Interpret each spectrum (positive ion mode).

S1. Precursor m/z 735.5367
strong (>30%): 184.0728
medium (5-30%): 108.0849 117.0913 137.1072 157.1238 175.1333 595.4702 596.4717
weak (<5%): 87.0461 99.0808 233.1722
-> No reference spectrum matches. No confident formula. Small ions: 137.1072 C8H13N2+, 117.0913 C6H13O2+. Retention 10.0 min.

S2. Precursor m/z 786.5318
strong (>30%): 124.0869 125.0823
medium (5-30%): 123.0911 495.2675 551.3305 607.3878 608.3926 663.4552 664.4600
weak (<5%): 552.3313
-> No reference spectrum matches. No confident formula. Small ions: 125.0823 C5H9N4+, 124.0869 C6H10N3+, 123.0911 C7H11N2+. Retention 11.8 min.

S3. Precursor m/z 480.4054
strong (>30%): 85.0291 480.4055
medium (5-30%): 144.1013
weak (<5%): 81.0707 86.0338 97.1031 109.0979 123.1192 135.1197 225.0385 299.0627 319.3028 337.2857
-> Best ion formula, uncertain: C29H54NO4+. This scan alone may not settle the call. Estimated probability 0.83. Retention 8.3 min.
Assigned peaks: 81.0707 C6H9+; 85.0291 C4H5O2+; 144.1013 C7H14NO2+; 480.4055 C29H54NO4+ precursor

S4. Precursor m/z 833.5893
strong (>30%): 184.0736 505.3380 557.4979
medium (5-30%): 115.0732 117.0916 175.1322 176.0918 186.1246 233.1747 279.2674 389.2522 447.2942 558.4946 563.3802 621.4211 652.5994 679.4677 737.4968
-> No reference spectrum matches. No confident formula. Small ions: 117.0916 C6H13O2+. Retention 10.5 min.

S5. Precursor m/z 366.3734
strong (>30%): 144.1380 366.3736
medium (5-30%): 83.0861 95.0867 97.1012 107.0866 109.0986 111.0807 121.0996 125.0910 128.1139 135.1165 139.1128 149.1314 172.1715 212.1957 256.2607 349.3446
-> Tentatively the lipid FA 24:1 amide (C24H47NO, [M+H]+). Estimated probability 0.52. Retention 10.3 min.
Assigned peaks: 83.0861 C6H11+; 97.1012 C7H13+; 111.0807 C7H11O+; 135.1165 C10H15+; 144.1380 C8H18NO+; 366.3736 C24H48NO+ precursor

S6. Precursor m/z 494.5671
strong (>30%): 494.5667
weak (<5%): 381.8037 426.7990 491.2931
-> Best ion formula, uncertain: C34H72N+. This scan alone may not settle the call. Retention 11.4 min.

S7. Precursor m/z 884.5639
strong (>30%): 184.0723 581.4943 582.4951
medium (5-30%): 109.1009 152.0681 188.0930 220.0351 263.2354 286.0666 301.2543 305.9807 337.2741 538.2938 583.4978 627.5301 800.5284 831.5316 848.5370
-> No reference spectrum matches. No confident formula. Small ions: 109.1009 C8H13+. Retention 10.0 min.

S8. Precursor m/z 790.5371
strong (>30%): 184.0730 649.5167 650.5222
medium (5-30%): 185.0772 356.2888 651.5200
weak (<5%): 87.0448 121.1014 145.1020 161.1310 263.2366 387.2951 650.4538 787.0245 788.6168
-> Ion formula C45H77NO8P+; adduct and structure open. Retention 10.6 min.

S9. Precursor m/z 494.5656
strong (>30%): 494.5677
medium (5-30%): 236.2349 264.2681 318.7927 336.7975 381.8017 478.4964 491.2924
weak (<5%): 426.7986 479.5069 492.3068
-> Best ion formula, uncertain: C34H72N+. This scan alone may not settle the call. Retention 10.8 min.

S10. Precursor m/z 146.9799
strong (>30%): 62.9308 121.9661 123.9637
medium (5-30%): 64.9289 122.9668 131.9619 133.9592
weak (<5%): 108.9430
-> Reads as inorganic or metal-containing ion. Estimated probability 0.80. Retention 11.9 min.

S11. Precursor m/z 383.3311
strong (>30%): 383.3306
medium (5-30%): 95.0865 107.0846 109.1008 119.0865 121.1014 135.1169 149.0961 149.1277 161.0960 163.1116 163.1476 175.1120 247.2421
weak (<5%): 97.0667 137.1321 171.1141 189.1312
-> Tentatively CC(C)CCCC(C)C1CCC2C3=CC=C4CC(=O)CCC4(C)C3CCC21C (C27H42O, [M+H]+). Class: Steroids and steroid derivatives. Estimated probability 0.65. Retention 10.6 min.
Possible structures for C27H42O [M+H]+ (probability): CC(C)CCCC(C)C1CCC2C3=CC=C4CC(=O)CCC4(C)C3CCC21C, p=0.65; 3,5-cholestadien-7-one, CC(C)CCCC(C)C1CCC2C3C(=O)C=C4C=CCCC4(C)C3CCC12C, p=0.10; other, p=0.25
Assigned peaks: 95.0865 C7H11+; 107.0846 C8H11+; 109.1008 C8H13+; 119.0865 C9H11+; 121.1014 C9H13+; 135.1169 C10H15+; 137.1321 C10H17+; 149.0961 C10H13O+; 161.0960 C11H13O+; 163.1116 C11H15O+; 163.1476 C12H19+; 175.1120 C12H15O+; 247.2421 C18H31+; 383.3306 C27H43O+ precursor

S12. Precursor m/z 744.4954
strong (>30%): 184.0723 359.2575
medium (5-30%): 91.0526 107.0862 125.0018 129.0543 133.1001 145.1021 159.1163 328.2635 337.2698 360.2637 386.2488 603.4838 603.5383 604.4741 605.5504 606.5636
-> Best ion formula, uncertain: C43H71NO7P+. Estimated probability 0.86. Retention 9.8 min.
Assigned peaks: 107.0862 C8H11+; 129.0543 C6H9O3+; 145.1021 C11H13+; 159.1163 C12H15+; 184.0723 C9H12O4+•; 328.2635 C22H34NO+; 359.2575 C23H35O3+; 386.2488 C27H32NO+; 604.4741 C40H62NO3+; 605.5504 C42H71NO+•

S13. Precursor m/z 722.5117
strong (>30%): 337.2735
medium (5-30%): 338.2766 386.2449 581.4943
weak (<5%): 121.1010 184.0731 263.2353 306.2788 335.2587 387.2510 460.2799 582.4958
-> Tentatively the lipid PE O-36:6 (C41H72NO7P, [M+H]+). Estimated probability 0.55. Retention 10.4 min.
Assigned peaks: 337.2735 C21H37O3+; 386.2449 C20H37NO4P+; 581.4943 C39H65O3+

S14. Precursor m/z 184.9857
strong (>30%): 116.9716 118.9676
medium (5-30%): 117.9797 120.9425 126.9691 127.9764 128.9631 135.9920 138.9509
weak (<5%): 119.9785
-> Reads as inorganic or metal-containing ion. Estimated probability 0.80. Retention 11.4 min.

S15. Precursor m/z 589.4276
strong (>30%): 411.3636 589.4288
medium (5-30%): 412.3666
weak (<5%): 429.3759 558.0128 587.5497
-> Best ion formula, uncertain: C30H62NaO9+. This ion alone may not settle the call. Retention 8.5 min.

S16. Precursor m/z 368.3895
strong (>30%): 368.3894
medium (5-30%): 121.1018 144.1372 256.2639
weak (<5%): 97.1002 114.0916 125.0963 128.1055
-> Best ion formula, uncertain: C24H50NO+. Estimated probability 0.62. Retention 10.3 min.
Possible structures for C24H50NO [M]+ (probability): cethexonium, CCCCCCCCCCCCCCCC[N+](C)(C)C1CCCCC1O, p=0.30; other, p=0.70
Assigned peaks: 114.0916 C6H12NO+; 121.1018 C9H13+; 125.0963 C8H13O+; 256.2639 C16H34NO+; 368.3894 C24H50NO+ precursor

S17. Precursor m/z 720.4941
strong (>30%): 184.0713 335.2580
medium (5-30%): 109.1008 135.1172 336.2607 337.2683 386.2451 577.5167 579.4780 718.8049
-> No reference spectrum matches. Tentative formulas, best first: C43H66N3O6+, score 0.09. Small ions: 135.1172 C10H15+, 109.1008 C8H13+. Retention 9.9 min.

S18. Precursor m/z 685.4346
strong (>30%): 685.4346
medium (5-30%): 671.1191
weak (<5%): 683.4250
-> Ion formula C42H63NaO4P+; adduct and structure open. This ion alone may not settle the call. Retention 11.9 min.

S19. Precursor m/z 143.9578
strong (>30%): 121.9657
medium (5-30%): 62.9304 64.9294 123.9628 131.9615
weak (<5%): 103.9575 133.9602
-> Reads as inorganic or metal-containing ion. Estimated probability 0.80. Retention 11.5 min.

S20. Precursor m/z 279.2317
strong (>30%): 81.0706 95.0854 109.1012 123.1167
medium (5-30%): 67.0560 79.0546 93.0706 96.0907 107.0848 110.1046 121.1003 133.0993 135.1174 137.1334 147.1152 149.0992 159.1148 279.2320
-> Probably FA 18:3, C18H30O2, as [M+H]+. Estimated probability 0.81. Retention 8.2 min.
Assigned peaks: 79.0546 C6H7+; 81.0706 C6H9+; 93.0706 C7H9+; 95.0854 C7H11+; 107.0848 C8H11+; 109.1012 C8H13+; 121.1003 C9H13+; 123.1167 C9H15+; 135.1174 C10H15+; 137.1334 C10H17+; 279.2320 C18H31O2+ precursor

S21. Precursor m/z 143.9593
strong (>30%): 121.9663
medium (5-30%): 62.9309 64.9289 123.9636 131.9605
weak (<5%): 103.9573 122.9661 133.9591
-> Reads as inorganic or metal-containing ion. Estimated probability 0.80. Retention 11.1 min.

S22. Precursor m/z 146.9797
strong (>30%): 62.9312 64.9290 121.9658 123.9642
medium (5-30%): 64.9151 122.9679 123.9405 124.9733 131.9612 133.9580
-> Reads as inorganic or metal-containing ion. Estimated probability 0.80. Retention 11.4 min.

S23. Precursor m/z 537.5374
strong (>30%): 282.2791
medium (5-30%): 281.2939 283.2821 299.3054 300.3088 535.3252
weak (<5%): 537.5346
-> Tentatively N-[2-(hexadecanoylamino)ethyl]hexadecanamide, CCCCCCCCCCCCCCCC(=O)NCCNC(=O)CCCCCCCCCCCCCCC or a related isomer (C34H68N2O2, [M+H]+). Class: Fatty Acyls. Estimated probability 0.68. Retention 12.0 min.
Possible structures for C34H68N2O2 [M+H]+ (probability): N-[2-(hexadecanoylamino)ethyl]hexadecanamide, CCCCCCCCCCCCCCCC(=O)NCCNC(=O)CCCCCCCCCCCCCCC, p=0.68; other, p=0.32
Assigned peaks: 281.2939 C18H37N2+; 282.2791 C18H36NO+; 299.3054 C18H39N2O+; 537.5346 C34H69N2O2+ precursor

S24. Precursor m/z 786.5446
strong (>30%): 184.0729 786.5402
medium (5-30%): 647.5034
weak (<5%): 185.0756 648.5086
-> Best ion formula, uncertain: C46H77NO7P+. This ion alone may not settle the call. Estimated probability 0.68. Retention 10.1 min.
Assigned peaks: 184.0729 C5H15NO4P+; 786.5402 C46H77NO7P+ precursor

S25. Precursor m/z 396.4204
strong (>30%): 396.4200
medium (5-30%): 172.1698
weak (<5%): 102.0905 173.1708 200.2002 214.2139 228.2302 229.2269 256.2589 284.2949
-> Tentatively N-octyloctadecanamide, CCCCCCCCCCCCCCCCCC(=O)NCCCCCCCC or a related isomer (C26H53NO, [M+H]+). Class: Fatty Acyls. Estimated probability 0.52. Retention 10.9 min.
Possible structures for C26H53NO [M+H]+ (probability): N-octyloctadecanamide, CCCCCCCCCCCCCCCCCC(=O)NCCCCCCCC, p=0.13; N-hexadecyldecanamide, CCCCCCCCCCCCCCCCNC(=O)CCCCCCCCC, p=0.12; 16-methyl-N-octylheptadecanamide, CCCCCCCCNC(=O)CCCCCCCCCCCCCCC(C)C, p=0.07; N,N-dioctyldecanamide, CCCCCCCCCC(=O)N(CCCCCCCC)CCCCCCCC, p=0.04; other, p=0.64
Assigned peaks: 102.0905 C5H12NO+; 172.1698 C10H22NO+; 200.2002 C12H26NO+; 284.2949 C18H38NO+; 396.4200 C26H54NO+ precursor

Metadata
Source given for the study: food metagenome
MS platform: maXis
Study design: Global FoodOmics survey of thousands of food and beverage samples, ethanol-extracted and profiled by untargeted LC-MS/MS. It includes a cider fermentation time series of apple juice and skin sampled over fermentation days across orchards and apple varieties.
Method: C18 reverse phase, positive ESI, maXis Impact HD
Extract: ethanol-water
Material: food
Project: GFOP - Food - Plate1-26;28
Accession: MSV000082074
